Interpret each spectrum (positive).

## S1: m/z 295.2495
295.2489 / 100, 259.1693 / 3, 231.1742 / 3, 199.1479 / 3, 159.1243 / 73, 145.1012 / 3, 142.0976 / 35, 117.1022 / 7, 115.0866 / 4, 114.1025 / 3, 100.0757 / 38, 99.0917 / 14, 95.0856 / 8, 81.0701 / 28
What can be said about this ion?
C16H31N4O+; most likely C16H30N4O as [M+H]+. No structure assigned. RT = 203 s.
Candidates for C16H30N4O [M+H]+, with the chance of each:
0.17 CC(C)=CCCC(C)=CCN(CCCCNC=O)C(=N)N (in silico)
0.83 none of these
Annotated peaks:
295.2489 C16H31N4O+ precursor
159.1243 C6H15N4O+
142.0976 C6H12N3O+
117.1022 C5H13N2O+
115.0866 C5H11N2O+
114.1025 C5H12N3+
100.0757 C5H10NO+
99.0917 C5H11N2+
95.0856 C7H11+
81.0701 C6H9+

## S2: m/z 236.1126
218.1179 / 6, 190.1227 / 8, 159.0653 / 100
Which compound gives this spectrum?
Likely triacetin, CC(=O)OCC(COC(C)=O)OC(C)=O or a close isomer (C9H14O6, [M+NH4]+). RT = 151 s.
Candidates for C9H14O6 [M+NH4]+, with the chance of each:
0.41 triacetin, CC(=O)OCC(COC(C)=O)OC(C)=O
0.04 1,1-diacetyloxypropan-2-yl acetate, CC(=O)OC(C)C(OC(C)=O)OC(C)=O
0.55 none of these
Annotated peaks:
159.0653 C7H11O4+ (loss of C2H7NO2)

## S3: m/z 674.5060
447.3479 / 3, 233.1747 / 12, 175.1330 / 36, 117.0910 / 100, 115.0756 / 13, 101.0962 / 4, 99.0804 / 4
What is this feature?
[M+NH4]+ of C33H68O12, probably PPG (11), CC(O)COC(C)COC(C)COC(C)COC(C)COC(C)COC(C)COC(C)COC(C)COC(C)COC(C)CO. Class: Organooxygen compounds. RT = 281 s.
Candidates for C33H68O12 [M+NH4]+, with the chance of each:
0.71 PPG (11), CC(O)COC(C)COC(C)COC(C)COC(C)COC(C)COC(C)COC(C)COC(C)COC(C)COC(C)CO
0.29 none of these
Annotated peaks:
233.1747 C12H25O4+
175.1330 C9H19O3+
117.0910 C6H13O2+
115.0756 C6H11O2+

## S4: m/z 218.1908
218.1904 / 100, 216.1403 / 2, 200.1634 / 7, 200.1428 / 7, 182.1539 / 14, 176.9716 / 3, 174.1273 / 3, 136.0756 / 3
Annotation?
Ion formula probably C15H24N+. RT = 120 s

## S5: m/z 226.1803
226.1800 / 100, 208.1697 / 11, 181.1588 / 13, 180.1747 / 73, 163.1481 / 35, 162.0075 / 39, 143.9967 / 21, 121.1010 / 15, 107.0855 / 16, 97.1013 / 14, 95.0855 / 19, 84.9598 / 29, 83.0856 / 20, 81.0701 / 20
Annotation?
Ion formula probably C13H24NO2+. RT = 223 s.
Annotated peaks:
226.1800 C13H24NO2+ precursor
208.1697 C13H22NO+ (loss of H2O)
181.1588 C12H21O+ (loss of CH3NO)
180.1747 C12H22N+ (loss of CH2O2)
163.1481 C12H19+ (loss of CH5NO2)
121.1010 C9H13+
107.0855 C8H11+
97.1013 C7H13+
95.0855 C7H11+
83.0856 C6H11+
81.0701 C6H9+

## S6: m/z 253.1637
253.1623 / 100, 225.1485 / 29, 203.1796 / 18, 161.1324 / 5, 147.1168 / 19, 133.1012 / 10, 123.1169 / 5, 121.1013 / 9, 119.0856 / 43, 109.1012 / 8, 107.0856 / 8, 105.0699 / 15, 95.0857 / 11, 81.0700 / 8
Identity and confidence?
Fragments with one fitting formula: 161.1324 C12H17+, 147.1168 C11H15+, 133.1012 C10H13+, 123.1169 C9H15+, 121.1013 C9H13+, 119.0856 C9H11+, 109.1012 C8H13+, 107.0856 C8H11+, 105.0699 C8H9+, 95.0857 C7H11+, 81.0700 C6H9+. No confident formula. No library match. RT = 282 s

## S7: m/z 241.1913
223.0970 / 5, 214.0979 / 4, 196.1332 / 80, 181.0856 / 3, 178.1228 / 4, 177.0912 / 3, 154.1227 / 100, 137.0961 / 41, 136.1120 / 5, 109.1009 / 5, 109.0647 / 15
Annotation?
C13H25N2O2+; most likely C13H24N2O2 as [M+H]+. No structure assigned. RT = 141 s.
Annotated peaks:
196.1332 C11H18NO2+ (loss of C2H7N)
178.1228 C11H16NO+ (loss of C2H9NO)
154.1227 C9H16NO+ (loss of C4H9NO)
137.0961 C9H13O+
136.1120 C9H14N+
109.1009 C8H13+
109.0647 C7H9O+

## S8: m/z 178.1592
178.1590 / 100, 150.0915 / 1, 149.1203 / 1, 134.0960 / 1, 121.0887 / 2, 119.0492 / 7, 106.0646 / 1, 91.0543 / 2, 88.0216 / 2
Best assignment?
Ion formula probably C12H20N+. RT = 164 s

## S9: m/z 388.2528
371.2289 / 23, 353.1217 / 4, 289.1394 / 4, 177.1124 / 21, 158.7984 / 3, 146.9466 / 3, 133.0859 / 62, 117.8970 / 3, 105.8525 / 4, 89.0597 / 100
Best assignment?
[M+NH4]+ of C16H34O9, probably Octaethylene glycol, OCCOCCOCCOCCOCCOCCOCCOCCO. Class: Organooxygen compounds. RT = 118 s.
Candidates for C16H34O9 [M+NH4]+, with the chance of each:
0.90 Octaethylene glycol, OCCOCCOCCOCCOCCOCCOCCOCCO
0.10 none of these
Annotated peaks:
371.2289 C16H35O9+ (loss of NH3)
177.1124 C8H17O4+ (piece *CCOCCOCCOCCO)
133.0859 C6H13O3+ (piece *CCOCCOCCO)
89.0597 C4H9O2+ (piece *CCOCCO)

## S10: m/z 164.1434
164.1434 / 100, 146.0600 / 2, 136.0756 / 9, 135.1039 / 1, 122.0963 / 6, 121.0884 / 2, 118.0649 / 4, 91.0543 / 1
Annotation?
Ion formula probably C11H18N+. RT = 119 s

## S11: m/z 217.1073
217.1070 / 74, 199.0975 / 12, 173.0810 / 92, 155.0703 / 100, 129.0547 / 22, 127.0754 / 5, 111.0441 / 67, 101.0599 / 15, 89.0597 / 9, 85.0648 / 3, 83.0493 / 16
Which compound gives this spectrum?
[M+H]+ of C10H16O5; best candidate, uncertain: Lactone G (AA-DEG), O=C1CCCCC(=O)OCCOCCO1. RT = 139 s.
Candidates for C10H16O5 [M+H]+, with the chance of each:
0.62 Lactone G (AA-DEG), O=C1CCCCC(=O)OCCOCCO1
0.38 none of these
Annotated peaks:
217.1070 C10H17O5+ precursor
199.0975 C10H15O4+ (loss of H2O)
173.0810 C8H13O4+ (loss of C2H4O)
155.0703 C8H11O3+ (loss of C2H6O2)
129.0547 C6H9O3+ (loss of C4H8O2)
127.0754 C7H11O2+ (loss of C3H6O3)
111.0441 C6H7O2+
101.0599 C5H9O2+
89.0597 C4H9O2+
83.0493 C5H7O+

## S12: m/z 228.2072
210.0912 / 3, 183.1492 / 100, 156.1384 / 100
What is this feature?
Ion formula probably C12H26N3O+. RT = 170 s.
Annotated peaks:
183.1492 C10H19N2O+ (loss of C2H7N)
156.1384 C9H18NO+ (loss of C3H8N2)

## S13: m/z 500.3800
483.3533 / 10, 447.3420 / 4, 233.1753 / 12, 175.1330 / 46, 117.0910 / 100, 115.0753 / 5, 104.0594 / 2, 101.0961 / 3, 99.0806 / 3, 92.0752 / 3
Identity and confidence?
[M+NH4]+ of C24H50O9, probably PPG (8), CC(O)COC(C)COC(C)COC(C)COC(C)COC(C)COC(C)COC(C)CO. Class: Organooxygen compounds. RT = 228 s.
Candidates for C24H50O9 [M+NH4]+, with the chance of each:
0.77 PPG (8), CC(O)COC(C)COC(C)COC(C)COC(C)COC(C)COC(C)COC(C)CO
0.05 OCCCOCCCOCCCOCCCOCCCOCCCOCCCOCCCO
0.04 CC(O)COC(C)COC(C)COC(C)COCC(C)OCC(C)OCC(C)OCC(C)O
0.14 none of these
Annotated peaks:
483.3533 C24H51O9+ (loss of NH3)
233.1753 C12H25O4+
175.1330 C9H19O3+
117.0910 C6H13O2+
115.0753 C6H11O2+

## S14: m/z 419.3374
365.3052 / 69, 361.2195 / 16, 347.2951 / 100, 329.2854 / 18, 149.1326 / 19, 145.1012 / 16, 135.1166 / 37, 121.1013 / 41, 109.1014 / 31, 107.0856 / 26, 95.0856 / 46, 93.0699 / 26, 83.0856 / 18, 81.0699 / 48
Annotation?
Mass differences fit 3 H2O to 365.3052. Candidate ion formulas, none certain: C23H47O6+, score 0.79. The first would be C23H46O6 as [M+H]+. Under C23H47O6+: fragments: 365.3052 C23H41O3+, 347.2951 C23H39O2+, 329.2854 C23H37O+, 149.1326 C11H17+, 145.1012 C11H13+, 135.1166 C10H15+, 121.1013 C9H13+, 109.1014 C8H13+, 107.0856 C8H11+, 95.0856 C7H11+, 93.0699 C7H9+, 83.0856 C6H11+, 81.0699 C6H9+. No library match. RT = 269 s

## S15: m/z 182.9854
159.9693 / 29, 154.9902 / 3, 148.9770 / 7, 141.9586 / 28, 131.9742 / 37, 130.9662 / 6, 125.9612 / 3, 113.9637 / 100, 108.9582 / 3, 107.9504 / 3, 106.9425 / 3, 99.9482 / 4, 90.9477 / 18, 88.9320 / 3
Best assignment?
Reads as inorganic or metal-containing ion. RT = 277 s

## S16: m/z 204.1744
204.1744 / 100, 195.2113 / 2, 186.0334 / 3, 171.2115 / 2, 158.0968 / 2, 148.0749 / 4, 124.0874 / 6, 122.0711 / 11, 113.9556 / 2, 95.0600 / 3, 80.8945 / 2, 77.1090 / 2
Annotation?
No confident formula. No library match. RT = 119 s

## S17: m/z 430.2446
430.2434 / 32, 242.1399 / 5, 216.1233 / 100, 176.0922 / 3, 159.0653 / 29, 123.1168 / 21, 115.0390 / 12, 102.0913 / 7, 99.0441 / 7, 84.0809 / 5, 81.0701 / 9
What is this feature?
[M+H]+ of C21H35NO8, probably COC(=O)CCC(=O)OCCN1C(C)(C)CC(OC(=O)CCC(=O)OC)CC1(C)C. Class: Carboxylic acids and derivatives. RT = 156 s.
Candidates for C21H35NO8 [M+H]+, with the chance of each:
0.78 COC(=O)CCC(=O)OCCN1C(C)(C)CC(OC(=O)CCC(=O)OC)CC1(C)C
0.22 none of these
Annotated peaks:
430.2434 C21H36NO8+ precursor
242.1399 C12H20NO4+
216.1233 C10H18NO4+
159.0653 C7H11O4+ (piece *CCOC(=O)CCC(=O)OC)
123.1168 C9H15+
115.0390 C5H7O3+ (piece *C(=O)CCC(=O)OC)
102.0913 C5H12NO+
99.0441 C5H7O2+
84.0809 C5H10N+ tetrahydropyridinium (piperidine type)
81.0701 C6H9+

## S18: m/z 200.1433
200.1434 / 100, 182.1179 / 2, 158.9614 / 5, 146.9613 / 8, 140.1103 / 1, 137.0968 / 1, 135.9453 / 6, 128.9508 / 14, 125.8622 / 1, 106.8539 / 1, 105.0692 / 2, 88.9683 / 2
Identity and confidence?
Reads as inorganic or metal-containing ion. RT = 119 s

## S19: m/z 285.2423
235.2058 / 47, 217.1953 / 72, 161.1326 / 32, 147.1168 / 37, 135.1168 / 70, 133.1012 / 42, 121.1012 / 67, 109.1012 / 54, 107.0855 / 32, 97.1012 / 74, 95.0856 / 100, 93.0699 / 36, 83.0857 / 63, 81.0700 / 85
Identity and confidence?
Ion formula C17H33O3+; adduct and structure open. Class: Fatty Acyls. RT = 277 s.
Annotated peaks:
235.2058 C16H27O+ (loss of CH6O2)
217.1953 C16H25+ (loss of CH8O3)
147.1168 C11H15+
135.1168 C10H15+
133.1012 C10H13+
121.1012 C9H13+
109.1012 C8H13+
107.0855 C8H11+
97.1012 C7H13+
95.0856 C7H11+
93.0699 C7H9+
83.0857 C6H11+
81.0700 C6H9+

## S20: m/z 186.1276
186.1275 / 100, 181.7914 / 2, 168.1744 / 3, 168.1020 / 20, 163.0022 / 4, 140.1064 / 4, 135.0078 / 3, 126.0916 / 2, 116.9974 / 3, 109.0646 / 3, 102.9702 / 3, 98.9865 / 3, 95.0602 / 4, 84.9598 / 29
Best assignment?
No confident formula. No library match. RT = 120 s

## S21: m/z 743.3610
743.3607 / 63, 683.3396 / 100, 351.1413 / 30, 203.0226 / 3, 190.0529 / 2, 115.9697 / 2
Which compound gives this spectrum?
C38H56NaO13+; most likely C38H56O13 as [M+Na]+. No structure assigned. Class: Steroids and steroid derivatives. RT = 222 s.
Candidates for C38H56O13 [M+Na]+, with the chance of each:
0.30 Cucurbitacin B 2-O-beta-D-glucoside, CC(=O)OC(C)(C)C=CC(=O)C(C)(O)C1C(O)CC2(C)C3CC=C4C(CC(OC5OC(CO)C(O)C(O)C5O)C(=O)C4(C)C)C3(C)C(=O)CC12C
0.08 CC(=O)OC(C)(C)CCC(=O)C(C)(O)C1C(OC2OC(CO)C(O)C(O)C2O)CC2(C)C3CC=C4C(C=C(O)C(=O)C4(C)C)C3(C)C(=O)CC12C
0.07 CC(=O)OC(C)(C)C=CC(=O)C(C)(O)C1C(O)CC2(C)C3CC=C4C(CC5OC6OC(CO)C(O)C(O)C6OC5(O)C4(C)C)C3(C)C(=O)CC12C
0.55 none of these
Annotated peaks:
743.3607 C38H56NaO13+ precursor
683.3396 C36H52NaO11+ (loss of C2H4O2)
351.1413 C16H24NaO7+

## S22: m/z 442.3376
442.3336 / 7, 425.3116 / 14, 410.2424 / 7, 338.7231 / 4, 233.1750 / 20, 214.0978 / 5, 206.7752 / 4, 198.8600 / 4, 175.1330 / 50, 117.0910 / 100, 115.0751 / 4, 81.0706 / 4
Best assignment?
[M+NH4]+ of C21H44O8, probably PPG (7), CC(O)COC(C)COC(C)COC(C)COC(C)COC(C)COC(C)CO. Class: Organooxygen compounds. RT = 209 s.
Candidates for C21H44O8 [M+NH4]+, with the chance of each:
0.74 PPG (7), CC(O)COC(C)COC(C)COC(C)COC(C)COC(C)COC(C)CO
0.04 CC(O)COCC(C)OCC(C)OCC(C)OCC(C)OCC(C)OCC(C)O
0.22 none of these
Annotated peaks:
442.3336 C21H48NO8+ precursor
425.3116 C21H45O8+ (loss of NH3)
233.1750 C12H25O4+
175.1330 C9H19O3+
117.0910 C6H13O2+
115.0751 C6H11O2+
81.0706 C6H9+

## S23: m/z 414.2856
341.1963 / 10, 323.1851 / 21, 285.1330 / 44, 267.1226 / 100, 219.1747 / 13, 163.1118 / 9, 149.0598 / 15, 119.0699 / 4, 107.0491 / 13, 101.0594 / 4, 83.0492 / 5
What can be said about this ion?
Ion formula C22H40NO6+; adduct and structure open. Much of the strong signal is not assigned to this ion. RT = 276 s

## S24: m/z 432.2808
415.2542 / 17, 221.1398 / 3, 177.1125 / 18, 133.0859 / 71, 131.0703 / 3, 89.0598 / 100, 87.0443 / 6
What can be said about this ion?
[M+NH4]+ of C18H38O10, probably Nonaethylene glycol, OCCOCCOCCOCCOCCOCCOCCOCCOCCO. Class: Organooxygen compounds. RT = 125 s.
Candidates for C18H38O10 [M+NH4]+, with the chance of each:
0.88 Nonaethylene glycol, OCCOCCOCCOCCOCCOCCOCCOCCOCCO
0.12 none of these
Annotated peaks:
415.2542 C18H39O10+ (loss of NH3)
177.1125 C8H17O4+ (piece *CCOCCOCCOCCO)
133.0859 C6H13O3+ (piece *CCOCCOCCO)
89.0598 C4H9O2+ (piece *CCOCCO)
87.0443 C4H7O2+

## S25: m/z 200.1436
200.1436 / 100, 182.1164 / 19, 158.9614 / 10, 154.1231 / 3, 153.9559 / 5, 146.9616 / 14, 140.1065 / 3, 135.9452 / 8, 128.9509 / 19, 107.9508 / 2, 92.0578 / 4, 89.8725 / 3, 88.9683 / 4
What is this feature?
Reads as inorganic or metal-containing ion. RT = 147 s

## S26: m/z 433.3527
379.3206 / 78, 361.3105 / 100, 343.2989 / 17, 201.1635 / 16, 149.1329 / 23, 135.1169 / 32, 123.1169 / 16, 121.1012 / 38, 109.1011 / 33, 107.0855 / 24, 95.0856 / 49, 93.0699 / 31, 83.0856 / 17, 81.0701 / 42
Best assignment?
C24H49O6+; most likely C24H48O6 as [M+H]+. No structure assigned. RT = 283 s.
Candidates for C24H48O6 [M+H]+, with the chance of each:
0.06 CCCCCCCC(O)C(O)CCC(O)C(O)CCCCCCCCCCC(=O)O (in silico)
0.04 Tetrasclerol F, CCCCCCCCCC(O)C(O)CCC(O)C(O)CCCCCCCCC(=O)O
0.90 none of these
Annotated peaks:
379.3206 C24H43O3+ (loss of 3 H2O)
361.3105 C24H41O2+ (loss of H8O4)
343.2989 C24H39O+ (loss of H10O5)
201.1635 C15H21+
149.1329 C11H17+
135.1169 C10H15+
123.1169 C9H15+
121.1012 C9H13+
109.1011 C8H13+
107.0855 C8H11+
95.0856 C7H11+
93.0699 C7H9+
83.0856 C6H11+
81.0701 C6H9+

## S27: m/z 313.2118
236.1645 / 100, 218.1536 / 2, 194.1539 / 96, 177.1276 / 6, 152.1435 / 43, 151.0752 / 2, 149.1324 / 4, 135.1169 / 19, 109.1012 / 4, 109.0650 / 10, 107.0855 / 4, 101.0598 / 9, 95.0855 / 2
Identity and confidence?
Candidate ion formulas, none certain: C16H29N2O4+, score 0.54. The first would be C16H28N2O4 as [M+H]+. Under C16H29N2O4+: assigned ions: 236.1645 C14H22NO2+, 194.1539 C12H20NO+, 177.1276 C12H17O+, 152.1435 C10H18N+, 135.1169 C10H15+, 109.0650 C7H9O+, 107.0855 C8H11+, 101.0598 C5H9O2+. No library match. RT = 244 s

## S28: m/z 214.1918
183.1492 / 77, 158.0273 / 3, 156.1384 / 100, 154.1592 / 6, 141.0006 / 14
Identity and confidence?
Ion formula probably C11H24N3O+. RT = 171 s.
Annotated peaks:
183.1492 C10H19N2O+ (loss of CH5N)
156.1384 C9H18NO+ (loss of C2H6N2)
154.1592 C10H20N+ (loss of CH4N2O)

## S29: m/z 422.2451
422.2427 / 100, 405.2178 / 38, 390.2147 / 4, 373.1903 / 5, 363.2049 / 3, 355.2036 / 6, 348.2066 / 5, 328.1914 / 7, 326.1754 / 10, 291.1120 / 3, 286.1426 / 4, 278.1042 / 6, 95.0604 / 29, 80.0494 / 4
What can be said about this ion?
Ion formula probably C25H32N3O3+. This scan alone may not settle the call. RT = 194 s.
Annotated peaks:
422.2427 C25H32N3O3+ precursor
405.2178 C25H29N2O3+ (loss of NH3)
373.1903 C24H25N2O2+ (loss of CH7NO)
363.2049 C23H27N2O2+ (loss of C2H5NO)
348.2066 C22H26N3O+ (loss of C3H6O2)
328.1914 C20H26NO3+ (loss of C5H6N2)
326.1754 C20H24NO3+ (loss of C5H8N2)
291.1120 C18H15N2O2+
286.1426 C17H20NO3+
278.1042 C17H14N2O2+•
95.0604 C5H7N2+
80.0494 C5H6N+

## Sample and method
Organisms in the study include: Pseudomonas, Bacillus, Melon
Instrument: Q Exactive
Treatment: uninoculated control
Material: soil
Title: bacterized plants
Keywords: Bacterized plants
Accession: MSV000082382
